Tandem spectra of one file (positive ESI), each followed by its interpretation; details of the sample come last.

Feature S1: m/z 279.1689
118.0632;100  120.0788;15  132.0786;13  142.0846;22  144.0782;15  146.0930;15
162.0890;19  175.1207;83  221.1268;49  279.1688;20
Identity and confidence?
Fragments with one fitting formula: 162.0890 C10H12NO+, 142.0846 C7H12NO2+. Formula: undetermined. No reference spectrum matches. Eluted at 0.8 min.

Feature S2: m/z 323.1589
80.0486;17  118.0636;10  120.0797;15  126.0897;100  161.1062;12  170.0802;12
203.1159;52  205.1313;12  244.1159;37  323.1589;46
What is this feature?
Fragments with one fitting formula: 126.0897 C7H12NO+, 120.0797 C8H10N+, 118.0636 C8H8N+, 80.0486 C5H6N+. Formula: undetermined. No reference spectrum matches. Eluted at 0.8 min.

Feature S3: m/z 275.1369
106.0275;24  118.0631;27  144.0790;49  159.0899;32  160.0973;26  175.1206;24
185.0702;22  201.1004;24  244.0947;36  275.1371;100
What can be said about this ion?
Precursor loses CH5N to 244.0947. Fragments with one fitting formula: 159.0899 C10H11N2+, 144.0790 C10H10N+. Formula candidates: C15H19N2O3+ (50% of fragment height). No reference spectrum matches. Eluted at 0.9 min.

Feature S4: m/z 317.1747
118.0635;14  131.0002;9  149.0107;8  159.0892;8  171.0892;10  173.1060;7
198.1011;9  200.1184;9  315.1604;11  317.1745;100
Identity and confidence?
The ion at 159.0892 would be the monomer if this is a proton-bound dimer. Fragments with one fitting formula: 171.0892 C11H11N2+, 118.0635 C8H8N+. Formula: undetermined. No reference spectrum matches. Eluted at 1.0 min.

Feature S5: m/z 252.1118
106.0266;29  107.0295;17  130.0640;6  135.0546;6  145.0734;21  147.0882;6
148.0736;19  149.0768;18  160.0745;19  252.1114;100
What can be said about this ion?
Fragments with one fitting formula: 148.0736 C9H10NO+. Formula: undetermined. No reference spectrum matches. Eluted at 1.0 min.

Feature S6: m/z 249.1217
78.0329;10[C5H4N+]  106.0271;74[C6H4NO+]  124.0376;11[C6H6NO2+]  135.0654;7  148.0737;100[C9H10NO+]  149.0767;8
161.1055;7[C10H13N2+]  203.1158;7[C12H15N2O+]  231.1114;9  249.1217;13[precursor]
What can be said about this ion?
Likely formula C13H16N2O3 ([M+H]+, ion C13H17N2O3+). (p = 0.73). Eluted at 1.0 min.

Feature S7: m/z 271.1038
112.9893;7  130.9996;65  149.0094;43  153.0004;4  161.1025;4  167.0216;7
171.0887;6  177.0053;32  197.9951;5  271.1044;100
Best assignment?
Reads as metal adduct ion. (p = 0.56). Eluted at 1.0 min.

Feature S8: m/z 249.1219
78.0329;9[C5H4N+]  106.0271;84[C6H4NO+]  107.0309;6  124.0377;11[C6H6NO2+]  134.0584;7[C8H8NO+]  135.0654;7
148.0738;100[C9H10NO+]  149.0770;9  231.1110;7[C13H15N2O2+]  249.1218;11[precursor]
Identity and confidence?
Likely formula C13H16N2O3 ([M+H]+, ion C13H17N2O3+). (p = 0.73). Eluted at 1.1 min.

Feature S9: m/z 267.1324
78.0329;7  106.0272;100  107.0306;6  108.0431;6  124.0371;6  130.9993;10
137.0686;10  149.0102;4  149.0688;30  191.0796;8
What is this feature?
Fragments with one fitting formula: 149.0688 C8H9N2O+, 108.0431 C6H6NO+, 106.0272 C6H4NO+, 78.0329 C5H4N+. Formula: undetermined. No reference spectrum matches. Eluted at 1.1 min.

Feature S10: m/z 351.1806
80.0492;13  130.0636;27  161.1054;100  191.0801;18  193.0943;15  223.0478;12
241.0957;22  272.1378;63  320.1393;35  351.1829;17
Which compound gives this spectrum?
Precursor loses CH5N to 320.1393. Fragments with one fitting formula: 161.1054 C10H13N2+. Formula: undetermined. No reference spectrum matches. Eluted at 1.1 min.

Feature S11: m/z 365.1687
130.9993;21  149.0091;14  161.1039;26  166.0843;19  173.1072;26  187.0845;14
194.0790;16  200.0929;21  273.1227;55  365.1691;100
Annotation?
Formula: undetermined. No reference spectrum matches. Eluted at 1.2 min.

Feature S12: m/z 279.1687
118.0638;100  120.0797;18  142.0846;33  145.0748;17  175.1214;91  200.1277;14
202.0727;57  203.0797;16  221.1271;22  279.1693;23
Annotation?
Fragments with one fitting formula: 145.0748 C9H9N2+, 142.0846 C7H12NO2+, 120.0797 C8H10N+, 118.0638 C8H8N+. Formula: undetermined. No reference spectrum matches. Eluted at 1.2 min.

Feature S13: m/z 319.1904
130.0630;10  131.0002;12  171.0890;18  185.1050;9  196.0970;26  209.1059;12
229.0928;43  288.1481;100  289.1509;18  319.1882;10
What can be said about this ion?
Probably not a sample metabolite as such: calcium adduct ion, CaC16H29N3O+. (p = 0.51). Eluted at 1.2 min.

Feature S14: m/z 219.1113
106.0271;62[C6H4NO+]  130.0626;28  132.0780;29  134.0580;48[C8H8NO+]  159.0898;37[C10H11N2+]  160.0735;90[C10H10NO+]
176.0686;50[C10H10NO2+]  188.0690;61[C11H10NO2+]  201.1002;100[C12H13N2O+]  219.1109;87[precursor]
Best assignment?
Best ion formula, uncertain: C12H15N2O2+. (p = 0.80). Eluted at 1.3 min.

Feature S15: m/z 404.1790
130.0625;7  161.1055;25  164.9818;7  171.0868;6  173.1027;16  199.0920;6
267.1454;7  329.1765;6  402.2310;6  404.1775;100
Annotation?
Fragments with one fitting formula: 161.1055 C10H13N2+. Formula: undetermined. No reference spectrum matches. Eluted at 1.4 min.

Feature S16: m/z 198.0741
118.0634;10[C8H8N+]  122.0215;26[C6H4NO2+]  124.0372;11[C6H6NO2+]  125.0180;4  140.0324;100[C6H6NO3+]  144.0816;5
157.0758;6  159.0877;11
What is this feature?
Likely formula C9H11NO4 ([M+H]+, ion C9H12NO4+). (p = 0.74). Eluted at 1.5 min.
Structure candidates for C9H11NO4 [M+H]+, most likely first: O=C(OCCCO)c1cccnc1O (in silico) (0.07); COCCOC(=O)c1cccnc1O (in silico) (0.05); not listed (0.88)

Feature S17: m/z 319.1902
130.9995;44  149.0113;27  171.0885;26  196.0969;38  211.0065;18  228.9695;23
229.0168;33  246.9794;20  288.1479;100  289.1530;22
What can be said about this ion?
Probably not a sample metabolite as such: calcium adduct ion, CaC16H29N3O+. (p = 0.51). Eluted at 1.5 min.

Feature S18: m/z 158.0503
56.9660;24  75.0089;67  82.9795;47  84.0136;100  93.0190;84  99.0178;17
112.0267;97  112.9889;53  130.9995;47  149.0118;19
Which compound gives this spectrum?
Formula: undetermined. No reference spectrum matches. Eluted at 1.5 min.

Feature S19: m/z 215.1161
130.0634;8  144.0763;6  156.0745;6  157.0735;16[C10H9N2+]  158.0800;14  159.0889;5[C10H11N2+]
171.0896;100[C11H11N2+]  172.0969;37[C11H12N2+•]  173.1051;14[C11H13N2+]  215.1156;22[precursor]
Which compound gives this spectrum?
Likely formula C13H14N2O ([M+H]+, ion C13H15N2O+). (p = 0.88). Eluted at 1.7 min.

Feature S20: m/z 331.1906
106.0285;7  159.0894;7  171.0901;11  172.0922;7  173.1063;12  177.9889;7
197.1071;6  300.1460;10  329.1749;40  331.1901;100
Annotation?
Fragments with one fitting formula: 171.0901 C11H11N2+, 159.0894 C10H11N2+. Formula: undetermined. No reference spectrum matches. Eluted at 1.8 min.

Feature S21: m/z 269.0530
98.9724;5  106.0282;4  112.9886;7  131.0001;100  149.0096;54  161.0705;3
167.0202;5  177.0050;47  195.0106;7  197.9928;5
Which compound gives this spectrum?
Reads as metal adduct ion. (p = 0.70). Eluted at 1.9 min.

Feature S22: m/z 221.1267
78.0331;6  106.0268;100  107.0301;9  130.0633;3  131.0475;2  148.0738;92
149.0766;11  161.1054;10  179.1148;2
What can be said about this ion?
Fragments with one fitting formula: 161.1054 C10H13N2+, 78.0331 C5H4N+. Formula: undetermined. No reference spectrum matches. Eluted at 1.9 min.

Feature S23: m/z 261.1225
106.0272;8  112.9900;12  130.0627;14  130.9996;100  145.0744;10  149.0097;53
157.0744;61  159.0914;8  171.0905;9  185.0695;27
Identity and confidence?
Probably not a sample metabolite as such: calcium adduct ion, CaC11H22N2ONa+. (p = 0.53). Eluted at 2.0 min.

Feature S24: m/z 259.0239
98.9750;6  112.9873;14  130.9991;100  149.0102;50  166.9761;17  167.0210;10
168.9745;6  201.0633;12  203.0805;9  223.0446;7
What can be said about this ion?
Reads as metal adduct ion. (p = 0.82). Eluted at 2.1 min.

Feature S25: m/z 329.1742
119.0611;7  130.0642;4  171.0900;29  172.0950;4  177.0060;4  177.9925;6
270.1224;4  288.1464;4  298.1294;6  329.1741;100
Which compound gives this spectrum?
Fragments with one fitting formula: 171.0900 C11H11N2+. Formula: undetermined. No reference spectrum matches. Eluted at 2.1 min.

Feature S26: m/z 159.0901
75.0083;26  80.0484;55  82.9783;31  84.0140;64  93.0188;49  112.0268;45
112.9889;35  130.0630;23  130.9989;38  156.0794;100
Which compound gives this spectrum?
Best ion formula, uncertain: C10H11N2+. This spectrum alone may not be enough to confirm it. Much of the strong signal is not assigned to this ion. Eluted at 2.2 min.

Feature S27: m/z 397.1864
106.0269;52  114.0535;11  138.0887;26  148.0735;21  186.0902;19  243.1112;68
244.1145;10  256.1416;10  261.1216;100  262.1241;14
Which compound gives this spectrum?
Fragments with one fitting formula: 148.0735 C9H10NO+, 114.0535 C5H8NO2+. Formula: undetermined. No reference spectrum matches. Eluted at 2.2 min.

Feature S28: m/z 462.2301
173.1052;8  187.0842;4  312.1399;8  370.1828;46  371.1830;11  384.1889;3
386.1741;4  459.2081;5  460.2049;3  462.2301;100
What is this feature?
Fragments with one fitting formula: 173.1052 C11H13N2+. Formula: undetermined. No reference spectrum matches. Eluted at 2.3 min.

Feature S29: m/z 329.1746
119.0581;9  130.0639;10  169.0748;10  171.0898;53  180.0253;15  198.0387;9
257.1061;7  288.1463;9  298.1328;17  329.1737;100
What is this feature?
Precursor loses CH5N to 298.1328. Fragments with one fitting formula: 171.0898 C11H11N2+. Formula: undetermined. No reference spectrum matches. Eluted at 2.4 min.

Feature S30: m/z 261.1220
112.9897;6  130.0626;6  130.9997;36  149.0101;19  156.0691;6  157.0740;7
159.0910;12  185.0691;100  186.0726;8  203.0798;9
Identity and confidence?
Probably not a sample metabolite as such: calcium adduct ion, CaC11H22N2ONa+. (p = 0.53). Eluted at 2.4 min.

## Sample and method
Organism or sample type: Mus musculus
Acquired on: maXis
Study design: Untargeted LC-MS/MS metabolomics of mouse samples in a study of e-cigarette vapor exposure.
Extract: methanol
Method: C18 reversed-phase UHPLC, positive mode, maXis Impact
Title: SEED - - E-cig
